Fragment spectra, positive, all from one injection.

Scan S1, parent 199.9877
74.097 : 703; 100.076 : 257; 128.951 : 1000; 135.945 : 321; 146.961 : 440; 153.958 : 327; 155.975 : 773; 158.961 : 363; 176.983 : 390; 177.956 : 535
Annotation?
Likely inorganic or metal-containing ion. Estimated probability 0.80. Elutes at 78 s.

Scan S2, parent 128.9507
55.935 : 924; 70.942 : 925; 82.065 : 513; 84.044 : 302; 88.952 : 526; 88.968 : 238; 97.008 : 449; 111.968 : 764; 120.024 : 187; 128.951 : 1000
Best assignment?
Likely inorganic or metal-containing ion. Estimated probability 0.80. Elutes at 78 s.

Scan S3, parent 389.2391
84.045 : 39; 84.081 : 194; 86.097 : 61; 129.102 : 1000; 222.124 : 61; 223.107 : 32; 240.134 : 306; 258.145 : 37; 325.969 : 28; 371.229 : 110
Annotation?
Tentatively Glu-Lys-Leu, CC(C)CC(NC(=O)C(CCCCN)NC(=O)C(N)CCC(=O)O)C(=O)O or a related isomer (C17H32N4O6, [M+H]+). Likely class: Polypeptides. Estimated probability 0.50. Elutes at 78 s.
Chance of each structure for C17H32N4O6 [M+H]+: Glu-Lys-Leu, CC(C)CC(NC(=O)C(CCCCN)NC(=O)C(N)CCC(=O)O)C(=O)O 14%; Glu-Lys-Ile, CCC(C)C(NC(=O)C(CCCCN)NC(=O)C(N)CCC(=O)O)C(=O)O 5%; other 81%
Assigned peaks: 84.081: C5H10N+; 86.097: C5H12N+; 129.102: C6H13N2O+; 240.134: C11H18N3O3+; 371.229: C17H31N4O5+ (loss of H2O)

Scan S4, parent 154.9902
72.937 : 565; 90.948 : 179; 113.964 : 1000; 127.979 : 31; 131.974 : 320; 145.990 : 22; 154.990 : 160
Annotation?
Likely inorganic or metal-containing ion. Estimated probability 0.80. Elutes at 79 s.

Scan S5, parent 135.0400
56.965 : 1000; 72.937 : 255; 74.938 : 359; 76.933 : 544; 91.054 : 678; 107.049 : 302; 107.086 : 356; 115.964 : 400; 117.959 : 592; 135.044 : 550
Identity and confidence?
Unassigned. Elutes at 80 s.

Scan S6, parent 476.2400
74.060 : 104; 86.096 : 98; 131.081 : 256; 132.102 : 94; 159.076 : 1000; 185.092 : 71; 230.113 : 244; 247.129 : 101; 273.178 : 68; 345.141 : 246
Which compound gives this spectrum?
Small ions: 159.076 C6H11N2O3+, 132.102 C6H14NO2+, 131.081 C5H11N2O2+, 86.096 C5H12N+, 74.060 C3H8NO+. Elutes at 81 s.

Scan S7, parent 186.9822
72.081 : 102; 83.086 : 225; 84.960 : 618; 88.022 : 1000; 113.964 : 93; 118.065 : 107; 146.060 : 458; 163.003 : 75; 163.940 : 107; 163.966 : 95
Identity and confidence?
Likely inorganic or metal-containing ion. Estimated probability 0.80. Elutes at 85 s.

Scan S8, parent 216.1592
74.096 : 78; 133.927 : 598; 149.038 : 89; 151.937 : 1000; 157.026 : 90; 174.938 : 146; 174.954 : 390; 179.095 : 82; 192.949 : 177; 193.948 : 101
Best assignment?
Likely inorganic or metal-containing ion. Estimated probability 0.80. Elutes at 87 s.

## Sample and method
Sample origin: Mus musculus
Mass spectrometer: Q Exactive
Material: serum
Method: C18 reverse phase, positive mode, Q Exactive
Extract: methanol-water (4:1)
Treatment: control (no sleep deprivation)
Strain: C57BL/6N
Health: healthy
Project: ONR Primary - plasma
